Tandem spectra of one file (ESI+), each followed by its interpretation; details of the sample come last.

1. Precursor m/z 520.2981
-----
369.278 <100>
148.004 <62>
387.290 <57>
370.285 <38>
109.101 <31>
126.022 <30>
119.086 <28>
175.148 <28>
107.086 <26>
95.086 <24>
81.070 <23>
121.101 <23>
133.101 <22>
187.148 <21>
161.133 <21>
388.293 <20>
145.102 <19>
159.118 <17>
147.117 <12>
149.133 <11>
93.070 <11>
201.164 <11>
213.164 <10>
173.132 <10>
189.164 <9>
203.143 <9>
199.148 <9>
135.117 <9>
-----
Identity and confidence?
Fragments with one fitting formula: 173.132 C13H17+, 161.133 C12H17+, 159.118 C12H15+, 149.133 C11H17+, 147.117 C11H15+, 145.102 C11H13+, 135.117 C10H15+, 133.101 C10H13+, 121.101 C9H13+, 119.086 C9H11+, 109.101 C8H13+, 107.086 C8H11+, 95.086 C7H11+, 93.070 C7H9+, 81.070 C6H9+. Formula: undetermined. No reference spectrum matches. RT 4.0 min.

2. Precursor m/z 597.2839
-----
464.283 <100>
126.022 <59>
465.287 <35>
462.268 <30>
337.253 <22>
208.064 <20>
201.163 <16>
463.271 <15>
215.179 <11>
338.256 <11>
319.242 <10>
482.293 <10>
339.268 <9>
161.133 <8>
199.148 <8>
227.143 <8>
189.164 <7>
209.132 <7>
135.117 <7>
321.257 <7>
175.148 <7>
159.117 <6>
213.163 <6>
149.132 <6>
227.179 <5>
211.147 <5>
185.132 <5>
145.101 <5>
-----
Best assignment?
Fragments with one fitting formula: 161.133 C12H17+, 159.117 C12H15+, 149.132 C11H17+, 135.117 C10H15+. Formula: undetermined. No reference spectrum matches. RT 4.0 min.

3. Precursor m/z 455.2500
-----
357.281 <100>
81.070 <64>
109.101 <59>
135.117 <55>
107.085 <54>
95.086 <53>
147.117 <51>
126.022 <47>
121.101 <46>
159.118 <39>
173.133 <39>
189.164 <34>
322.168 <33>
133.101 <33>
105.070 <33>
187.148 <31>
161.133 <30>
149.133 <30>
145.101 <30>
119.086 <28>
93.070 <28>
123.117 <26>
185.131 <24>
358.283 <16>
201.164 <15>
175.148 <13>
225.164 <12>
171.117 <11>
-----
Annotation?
[M+H-H2O]+ of C24H40O7S; probably CC(CCC(=O)O)C1CCC2C3CCC4CC(OS(=O)(=O)O)CCC4(C)C3CC(O)C12C or a near isomer. Likely class: Steroids and steroid derivatives. Confidence 0.76. RT 4.0 min.
Ranked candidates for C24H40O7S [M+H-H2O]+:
CC(CCC(=O)O)C1CCC2C3CCC4CC(OS(=O)(=O)O)CCC4(C)C3CC(O)C12C (0.17)
deoxycholic acid sulfate, CC(CCC(=O)OS(=O)(=O)O)C1CCC2C3C(O)CC4CCCCC4(C)C3CC(O)C12C (0.03)
none of these (0.80)
Annotated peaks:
m/z 357.281 C24H37O2+ (H2O4S lost)
m/z 225.164 C17H21+
m/z 201.164 C15H21+
m/z 189.164 C14H21+
m/z 187.148 C14H19+
m/z 185.131 C14H17+
m/z 175.148 C13H19+
m/z 173.133 C13H17+
m/z 171.117 C13H15+
m/z 161.133 C12H17+
m/z 159.118 C12H15+
m/z 149.133 C11H17+
m/z 147.117 C11H15+
m/z 145.101 C11H13+
m/z 135.117 C10H15+
m/z 133.101 C10H13+
m/z 123.117 C9H15+
m/z 121.101 C9H13+
m/z 119.086 C9H11+
m/z 109.101 C8H13+
m/z 107.085 C8H11+
m/z 105.070 C8H9+
m/z 95.086 C7H11+
m/z 93.070 C7H9+
m/z 81.070 C6H9+

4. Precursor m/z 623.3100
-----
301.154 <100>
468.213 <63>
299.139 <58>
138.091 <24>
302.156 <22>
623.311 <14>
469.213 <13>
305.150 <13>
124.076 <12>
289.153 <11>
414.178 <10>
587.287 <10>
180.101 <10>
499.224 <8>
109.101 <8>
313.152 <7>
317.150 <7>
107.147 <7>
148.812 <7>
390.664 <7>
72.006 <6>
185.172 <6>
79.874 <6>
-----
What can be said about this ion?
C33H43N4O8+; most likely C33H42N4O8 as [M+H]+. No structure assigned. Likely class: Tetrapyrroles and derivatives. Confidence 0.83. RT 3.8 min.
Annotated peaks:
m/z 623.311 C33H43N4O8+ precursor
m/z 587.287 C33H39N4O6+ (2 H2O lost)
m/z 499.224 C30H31N2O5+ (C3H12N2O3 lost)
m/z 468.213 C25H30N3O6+ (C8H13NO2 lost)
m/z 414.178 C22H26N2O6+•
m/z 317.150 C17H21N2O4+
m/z 313.152 C13H21N4O5+
m/z 305.150 C16H21N2O4+
m/z 301.154 C17H21N2O3+
m/z 299.139 C17H19N2O3+
m/z 289.153 C16H21N2O3+
m/z 180.101 C10H14NO2+
m/z 138.091 C8H12NO+
m/z 124.076 C7H10NO+
m/z 109.101 C8H13+

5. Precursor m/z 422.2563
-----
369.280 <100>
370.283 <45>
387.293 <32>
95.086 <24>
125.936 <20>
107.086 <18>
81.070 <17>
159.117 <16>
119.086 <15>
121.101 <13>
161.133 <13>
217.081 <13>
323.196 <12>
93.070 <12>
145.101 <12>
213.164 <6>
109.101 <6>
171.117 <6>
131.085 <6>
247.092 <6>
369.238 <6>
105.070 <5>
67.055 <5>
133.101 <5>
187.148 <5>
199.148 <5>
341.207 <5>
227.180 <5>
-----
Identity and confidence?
Fragments with one fitting formula: 171.117 C13H15+, 161.133 C12H17+, 159.117 C12H15+, 145.101 C11H13+, 133.101 C10H13+, 131.085 C10H11+, 121.101 C9H13+, 119.086 C9H11+, 109.101 C8H13+, 107.086 C8H11+, 105.070 C8H9+, 95.086 C7H11+, 93.070 C7H9+, 81.070 C6H9+, 67.055 C5H7+. Formula: undetermined. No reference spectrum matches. RT 4.0 min.

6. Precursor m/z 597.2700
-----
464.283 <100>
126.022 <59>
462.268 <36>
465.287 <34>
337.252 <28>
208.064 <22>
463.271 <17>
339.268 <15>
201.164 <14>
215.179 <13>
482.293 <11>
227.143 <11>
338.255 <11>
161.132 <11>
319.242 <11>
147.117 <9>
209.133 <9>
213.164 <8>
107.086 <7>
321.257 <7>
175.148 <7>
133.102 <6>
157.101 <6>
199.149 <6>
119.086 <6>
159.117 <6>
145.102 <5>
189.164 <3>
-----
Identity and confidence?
Fragments with one fitting formula: 161.132 C12H17+, 159.117 C12H15+, 157.101 C12H13+, 147.117 C11H15+, 133.102 C10H13+, 119.086 C9H11+, 107.086 C8H11+. Formula: undetermined. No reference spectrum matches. RT 4.1 min.

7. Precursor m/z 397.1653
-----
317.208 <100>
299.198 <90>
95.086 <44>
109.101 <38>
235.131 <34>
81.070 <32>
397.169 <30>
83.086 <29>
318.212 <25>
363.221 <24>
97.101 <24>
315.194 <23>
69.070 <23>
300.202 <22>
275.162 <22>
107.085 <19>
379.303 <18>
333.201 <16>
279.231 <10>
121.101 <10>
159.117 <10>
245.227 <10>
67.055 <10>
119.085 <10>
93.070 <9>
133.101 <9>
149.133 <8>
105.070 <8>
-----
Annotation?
C18H30NaO6S+; most likely C18H30O6S as [M+Na]+. No structure assigned. Confidence 0.87. RT 3.8 min.
Annotated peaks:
m/z 397.169 C18H30NaO6S+ precursor
m/z 317.208 C18H30NaO3+ (SO3 lost)
m/z 315.194 C18H28NaO3+ (H2O3S lost)
m/z 299.198 C18H28NaO2+ (H2O4S lost)
m/z 275.162 C15H24NaO3+ (C3H6O3S lost)
m/z 159.117 C12H15+
m/z 149.133 C11H17+
m/z 133.101 C10H13+
m/z 121.101 C9H13+
m/z 119.085 C9H11+
m/z 109.101 C8H13+
m/z 107.085 C8H11+
m/z 105.070 C8H9+
m/z 97.101 C7H13+
m/z 95.086 C7H11+
m/z 93.070 C7H9+
m/z 83.086 C6H11+
m/z 81.070 C6H9+
m/z 69.070 C5H9+
m/z 67.055 C5H7+

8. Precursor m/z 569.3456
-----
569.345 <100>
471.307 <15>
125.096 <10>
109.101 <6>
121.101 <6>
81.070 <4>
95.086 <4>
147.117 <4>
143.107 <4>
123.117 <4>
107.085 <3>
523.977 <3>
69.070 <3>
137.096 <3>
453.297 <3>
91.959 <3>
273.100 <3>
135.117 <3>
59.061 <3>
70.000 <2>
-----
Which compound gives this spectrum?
Fragments with one fitting formula: 147.117 C11H15+, 135.117 C10H15+, 123.117 C9H15+, 121.101 C9H13+, 109.101 C8H13+, 107.085 C8H11+, 95.086 C7H11+, 81.070 C6H9+, 69.070 C5H9+, 59.061 C2H7N2+. Tentative formulas, best first: C29H49N2O9+ (87% of fragment height). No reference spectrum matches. RT 4.0 min.

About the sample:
Organism or sample type: Mus musculus
Acquired on: Q Exactive
Preparation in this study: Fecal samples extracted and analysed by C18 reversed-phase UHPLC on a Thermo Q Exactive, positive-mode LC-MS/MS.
Latitude and longitude as deposited: 42.06 N, 87.67 W
Method: C18 RP UHPLC, Q Exactive, positive mode
Medium: high-fat diet
Time: day 4 of sleep disruption
Strain: C57BL/6N
Treatment: sleep disruption
Material: feces
Title: ONR MouseStudy
Keywords: Sleep Disruption
MassIVE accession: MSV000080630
